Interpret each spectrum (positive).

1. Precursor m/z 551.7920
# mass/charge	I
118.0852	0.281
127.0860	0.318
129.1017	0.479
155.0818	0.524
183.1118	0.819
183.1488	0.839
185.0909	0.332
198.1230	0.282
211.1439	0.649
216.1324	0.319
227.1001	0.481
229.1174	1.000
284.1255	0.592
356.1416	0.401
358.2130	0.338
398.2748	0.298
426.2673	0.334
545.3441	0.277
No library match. No confident formula. Low-mass fragments fit 118.0852 C5H12NO2+. tR 248 s.

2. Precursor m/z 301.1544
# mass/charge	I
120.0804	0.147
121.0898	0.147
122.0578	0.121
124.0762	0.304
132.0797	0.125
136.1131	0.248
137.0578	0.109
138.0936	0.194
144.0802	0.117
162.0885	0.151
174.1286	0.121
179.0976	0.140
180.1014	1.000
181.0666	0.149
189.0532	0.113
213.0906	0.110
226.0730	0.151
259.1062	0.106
Ion C17H21N2O3+, likely [M+H]+ of C17H20N2O3; structure open. tR 263 s.

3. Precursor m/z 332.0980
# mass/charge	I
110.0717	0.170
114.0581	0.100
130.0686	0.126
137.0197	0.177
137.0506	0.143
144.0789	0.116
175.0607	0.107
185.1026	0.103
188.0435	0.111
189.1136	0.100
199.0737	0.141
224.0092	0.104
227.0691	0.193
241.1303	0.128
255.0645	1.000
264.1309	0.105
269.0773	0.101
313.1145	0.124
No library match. No confident formula. tR 257 s.

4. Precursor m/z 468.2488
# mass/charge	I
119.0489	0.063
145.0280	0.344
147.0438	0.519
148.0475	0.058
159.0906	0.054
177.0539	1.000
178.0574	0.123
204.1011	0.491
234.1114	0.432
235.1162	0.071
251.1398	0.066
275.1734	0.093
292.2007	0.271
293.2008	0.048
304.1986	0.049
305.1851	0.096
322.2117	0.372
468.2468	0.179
[M+H]+ of C26H33N3O5; a weak lead is COc1cc(C=CC(=O)NCCCCN(CCCN)C(=O)C=Cc2ccc(O)cc2)ccc1O or something close to it. Class: Cinnamic acids and derivatives. tR 250 s.
Ranked candidates for C26H33N3O5 [M+H]+: COc1cc(C=CC(=O)NCCCCN(CCCN)C(=O)C=Cc2ccc(O)cc2)ccc1O 0.12 | COc1cc(C=CC(=O)NCCCCNCCCNC(=O)C=Cc2ccc(O)cc2)ccc1O 0.11 | COc1cc(C=CC(=O)N(CCCCN)CCCNC(=O)C=Cc2ccc(O)cc2)ccc1O 0.10 | COc1cc(C=CC(=O)NCCCNCCCCNC(=O)C=Cc2ccc(O)cc2)ccc1O 0.05 | other 0.62

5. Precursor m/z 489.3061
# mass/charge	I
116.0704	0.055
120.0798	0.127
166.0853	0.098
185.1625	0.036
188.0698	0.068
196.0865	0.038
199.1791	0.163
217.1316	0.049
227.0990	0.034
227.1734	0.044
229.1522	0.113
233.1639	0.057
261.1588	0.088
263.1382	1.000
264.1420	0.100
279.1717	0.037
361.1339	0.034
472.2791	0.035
Ion C26H41N4O5+, likely [M+H]+ of C26H40N4O5; structure open. tR 295 s.

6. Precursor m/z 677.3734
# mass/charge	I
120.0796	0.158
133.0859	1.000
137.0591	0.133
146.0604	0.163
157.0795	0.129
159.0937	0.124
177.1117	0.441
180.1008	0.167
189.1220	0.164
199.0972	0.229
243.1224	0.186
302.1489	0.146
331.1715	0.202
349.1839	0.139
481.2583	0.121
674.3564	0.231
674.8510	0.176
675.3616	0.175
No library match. No confident formula. Low-mass fragments fit 133.0859 C6H13O3+. Commonly read as 133.0859 (polyethylene glycol unit), though other structures fit. tR 298 s.

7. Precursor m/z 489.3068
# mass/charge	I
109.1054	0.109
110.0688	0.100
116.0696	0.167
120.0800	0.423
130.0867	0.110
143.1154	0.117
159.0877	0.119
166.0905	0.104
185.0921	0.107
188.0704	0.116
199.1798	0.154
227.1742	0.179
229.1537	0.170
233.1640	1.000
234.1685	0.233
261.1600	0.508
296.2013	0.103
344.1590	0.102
Ion C26H41N4O5+, likely [M+H]+ of C26H40N4O5; structure open. tR 289 s.

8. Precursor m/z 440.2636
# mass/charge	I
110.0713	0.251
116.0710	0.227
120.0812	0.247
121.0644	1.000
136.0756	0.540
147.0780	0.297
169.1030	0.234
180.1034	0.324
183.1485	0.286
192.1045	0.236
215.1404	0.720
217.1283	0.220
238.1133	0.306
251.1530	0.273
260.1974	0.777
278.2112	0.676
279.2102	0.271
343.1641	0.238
Ion formula probably C23H38NO7+. A better scan would help confirm this. tR 267 s.

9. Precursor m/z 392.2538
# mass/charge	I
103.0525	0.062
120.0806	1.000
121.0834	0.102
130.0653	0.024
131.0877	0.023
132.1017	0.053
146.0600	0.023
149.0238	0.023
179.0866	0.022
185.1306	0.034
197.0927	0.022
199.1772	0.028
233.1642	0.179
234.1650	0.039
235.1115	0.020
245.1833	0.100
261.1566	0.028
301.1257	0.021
[M+H]+ of C21H33N3O4; a weak lead is Phe-Ile-Leu, CCC(C)C(NC(=O)C(N)Cc1ccccc1)C(=O)NC(CC(C)C)C(=O)O or something close to it. Class: Polypeptides. tR 285 s.

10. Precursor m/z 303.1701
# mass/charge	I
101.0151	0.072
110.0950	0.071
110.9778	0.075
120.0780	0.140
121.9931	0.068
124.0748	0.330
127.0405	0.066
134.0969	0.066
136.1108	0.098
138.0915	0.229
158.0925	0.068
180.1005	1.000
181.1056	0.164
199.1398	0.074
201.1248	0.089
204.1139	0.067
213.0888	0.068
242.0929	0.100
Ion C17H23N2O3+, likely [M+H]+ of C17H22N2O3; structure open. tR 269 s.

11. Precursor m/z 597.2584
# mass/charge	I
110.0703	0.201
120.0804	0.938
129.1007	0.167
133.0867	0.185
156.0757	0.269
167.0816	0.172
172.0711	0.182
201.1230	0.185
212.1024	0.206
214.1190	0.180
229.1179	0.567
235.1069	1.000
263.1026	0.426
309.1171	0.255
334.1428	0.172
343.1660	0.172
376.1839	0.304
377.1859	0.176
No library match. No confident formula. Low-mass fragments fit 156.0757 C6H10N3O2+, 120.0804 C8H10N+, 110.0703 C5H8N3+. Commonly read as 120.0804 (phenylalanine immonium), 110.0703 (histidine immonium), though other structures fit. tR 285 s.

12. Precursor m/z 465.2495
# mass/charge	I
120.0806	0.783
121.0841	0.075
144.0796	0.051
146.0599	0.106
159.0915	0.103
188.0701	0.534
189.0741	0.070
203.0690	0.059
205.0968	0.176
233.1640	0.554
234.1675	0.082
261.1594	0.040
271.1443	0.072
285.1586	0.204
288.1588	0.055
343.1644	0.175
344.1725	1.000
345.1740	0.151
Ion C26H33N4O4+, likely [M+H]+ of C26H32N4O4; structure open. A better scan would help confirm this. tR 298 s.
Ranked candidates for C26H32N4O4 [M+H]+: CC(C)CC(NC(=O)C(N)Cc1ccccc1)C(=O)NC(Cc1c[nH]c2ccccc12)C(=O)O 0.23 | CC(C)CC(N)C(=O)NC(Cc1ccccc1)C(=O)NC(Cc1c[nH]c2ccccc12)C(=O)O 0.11 | CCC(C)C(NC(=O)C(N)Cc1ccccc1)C(=O)NC(Cc1c[nH]c2ccccc12)C(=O)O 0.08 | other 0.58

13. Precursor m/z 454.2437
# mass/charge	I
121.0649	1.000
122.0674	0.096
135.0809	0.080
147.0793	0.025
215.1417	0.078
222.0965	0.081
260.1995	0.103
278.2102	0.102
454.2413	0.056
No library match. No confident formula. Neutral losses: C6H8O6 to 278.2102. Low-mass fragments fit 135.0809 C9H11O+, 121.0649 C8H9O+. tR 253 s.

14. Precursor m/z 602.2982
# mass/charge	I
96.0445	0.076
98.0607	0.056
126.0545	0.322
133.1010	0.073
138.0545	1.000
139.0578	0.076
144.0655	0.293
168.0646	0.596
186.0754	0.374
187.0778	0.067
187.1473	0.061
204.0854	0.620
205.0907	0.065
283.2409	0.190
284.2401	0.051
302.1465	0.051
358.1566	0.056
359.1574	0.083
Ion formula probably C29H48NO10S+. tR 305 s.

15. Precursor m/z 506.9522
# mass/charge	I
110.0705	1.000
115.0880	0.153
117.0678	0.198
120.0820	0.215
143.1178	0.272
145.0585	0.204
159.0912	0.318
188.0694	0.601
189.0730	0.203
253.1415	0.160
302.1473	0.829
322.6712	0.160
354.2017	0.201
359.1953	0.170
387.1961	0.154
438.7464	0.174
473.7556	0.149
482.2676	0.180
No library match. No confident formula. Low-mass fragments fit 159.0912 C10H11N2+, 110.0705 C5H8N3+. Commonly read as 159.0912 (tryptophan immonium), 110.0705 (histidine immonium), though other structures fit. tR 303 s.

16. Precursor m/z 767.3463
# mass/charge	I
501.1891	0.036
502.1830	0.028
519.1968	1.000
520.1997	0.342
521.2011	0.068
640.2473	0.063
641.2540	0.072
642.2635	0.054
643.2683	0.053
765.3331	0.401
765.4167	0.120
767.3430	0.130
Ion formula probably C40H47N8O8+. A better scan would help confirm this. tR 307 s.
Ranked candidates for C40H46N8O8 [M+H]+: CC1(C)Cc2cc(NC(=O)c3cnn4c3OCC(CC3(C)Cc5cc(NC(=O)c6ccc(=O)[nH]n6)c(N6CCOCC6)cc5O3)C4)c(N3CCOCC3)cc2O1 0.15 | other 0.85

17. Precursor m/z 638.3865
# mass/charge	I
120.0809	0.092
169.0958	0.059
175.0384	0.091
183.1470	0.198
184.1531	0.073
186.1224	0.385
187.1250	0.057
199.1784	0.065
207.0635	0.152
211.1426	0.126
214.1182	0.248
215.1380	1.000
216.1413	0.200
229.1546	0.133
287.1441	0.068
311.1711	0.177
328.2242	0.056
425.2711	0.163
Ion formula probably C30H52N7O8+. tR 258 s.

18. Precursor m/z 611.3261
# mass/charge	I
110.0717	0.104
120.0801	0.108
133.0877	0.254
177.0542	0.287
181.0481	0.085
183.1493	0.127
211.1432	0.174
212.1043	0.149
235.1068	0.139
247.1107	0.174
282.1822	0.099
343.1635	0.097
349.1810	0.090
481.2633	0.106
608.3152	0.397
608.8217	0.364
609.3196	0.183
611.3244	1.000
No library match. No confident formula. Low-mass fragments fit 120.0801 C8H10N+. Commonly read as 120.0801 (phenylalanine immonium), though other structures fit. tR 287 s.

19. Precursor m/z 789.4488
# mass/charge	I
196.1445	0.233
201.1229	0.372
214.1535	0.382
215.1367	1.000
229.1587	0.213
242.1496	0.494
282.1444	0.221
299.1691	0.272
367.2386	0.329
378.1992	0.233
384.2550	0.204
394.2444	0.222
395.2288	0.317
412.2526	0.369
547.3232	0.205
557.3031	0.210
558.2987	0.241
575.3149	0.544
Ion C38H61N8O10+, likely [M+H]+ of C38H60N8O10; structure open. tR 280 s.

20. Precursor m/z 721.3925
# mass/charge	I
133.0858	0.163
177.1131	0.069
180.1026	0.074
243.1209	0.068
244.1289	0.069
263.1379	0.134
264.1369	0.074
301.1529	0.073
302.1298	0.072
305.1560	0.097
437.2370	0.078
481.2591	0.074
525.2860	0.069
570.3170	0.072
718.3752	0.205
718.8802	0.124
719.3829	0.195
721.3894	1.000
Ion formula probably C43H53N4O6+. A better scan would help confirm this. tR 303 s.

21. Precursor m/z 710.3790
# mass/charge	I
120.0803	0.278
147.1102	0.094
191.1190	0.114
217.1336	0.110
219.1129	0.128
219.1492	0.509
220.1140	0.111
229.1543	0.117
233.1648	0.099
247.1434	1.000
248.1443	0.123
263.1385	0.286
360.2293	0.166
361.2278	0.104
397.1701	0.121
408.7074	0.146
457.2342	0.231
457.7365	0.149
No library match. No confident formula. Low-mass fragments fit 120.0803 C8H10N+. Commonly read as 120.0803 (phenylalanine immonium), though other structures fit. tR 284 s.

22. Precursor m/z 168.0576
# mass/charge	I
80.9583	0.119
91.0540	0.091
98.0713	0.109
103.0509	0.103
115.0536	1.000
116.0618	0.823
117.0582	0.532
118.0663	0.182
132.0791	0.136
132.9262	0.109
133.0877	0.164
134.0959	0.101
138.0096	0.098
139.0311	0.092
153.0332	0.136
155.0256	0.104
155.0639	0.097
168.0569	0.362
Ion formula probably C9H11ClN+. This ion alone may not settle the call. tR 261 s.

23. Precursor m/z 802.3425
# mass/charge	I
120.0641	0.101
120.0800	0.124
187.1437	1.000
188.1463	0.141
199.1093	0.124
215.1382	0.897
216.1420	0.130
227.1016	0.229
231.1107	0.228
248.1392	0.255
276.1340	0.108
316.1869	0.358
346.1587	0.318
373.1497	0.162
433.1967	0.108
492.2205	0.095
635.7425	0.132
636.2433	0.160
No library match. No confident formula. Low-mass fragments fit 120.0800 C8H10N+, 120.0641 C4H10NO3+. tR 266 s.

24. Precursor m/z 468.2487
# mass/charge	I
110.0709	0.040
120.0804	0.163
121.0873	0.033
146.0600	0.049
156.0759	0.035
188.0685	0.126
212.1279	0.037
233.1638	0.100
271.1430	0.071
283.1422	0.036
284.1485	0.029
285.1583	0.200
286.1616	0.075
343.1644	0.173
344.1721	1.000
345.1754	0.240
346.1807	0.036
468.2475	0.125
Ion formula probably C26H34N3O5+. May be an in-source fragment. tR 300 s.

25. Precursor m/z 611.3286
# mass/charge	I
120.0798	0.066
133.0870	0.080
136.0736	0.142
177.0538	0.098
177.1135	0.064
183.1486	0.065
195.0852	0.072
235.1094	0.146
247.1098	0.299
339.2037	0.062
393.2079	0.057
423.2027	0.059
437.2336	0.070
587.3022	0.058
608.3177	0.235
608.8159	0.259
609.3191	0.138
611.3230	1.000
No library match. No confident formula. Low-mass fragments fit 120.0798 C8H10N+. Commonly read as 120.0798 (phenylalanine immonium), though other structures fit. tR 286 s.

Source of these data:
Listed for the study as a whole: Homo sapiens, Rattus norvegicus
Instrument: maXis
Preparation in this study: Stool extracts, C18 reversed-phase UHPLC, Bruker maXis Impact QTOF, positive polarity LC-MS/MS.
Material: stool
Method: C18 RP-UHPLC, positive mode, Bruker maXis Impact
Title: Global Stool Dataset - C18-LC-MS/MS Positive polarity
Keywords: Stool
